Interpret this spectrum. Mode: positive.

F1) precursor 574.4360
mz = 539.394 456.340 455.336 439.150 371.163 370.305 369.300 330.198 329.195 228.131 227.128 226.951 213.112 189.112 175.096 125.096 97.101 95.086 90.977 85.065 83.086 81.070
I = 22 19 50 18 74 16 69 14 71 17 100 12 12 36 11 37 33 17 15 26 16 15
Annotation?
By mass alone: 125.096 C8H13O+, 97.101 C7H13+, 95.086 C7H11+, 85.065 C5H9O+, 83.086 C6H11+, 81.070 C6H9+. It comes off at 11.8 min.

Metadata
Source given for the study: environmental samples
MS platform: Q Exactive
Preparation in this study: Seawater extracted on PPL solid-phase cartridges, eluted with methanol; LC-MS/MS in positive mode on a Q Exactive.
Extract: PPL solid-phase extraction
Material: seawater dissolved organic matter
Method: positive mode
Study: Marine DOM Hawaii K-Bay Survey
Accession: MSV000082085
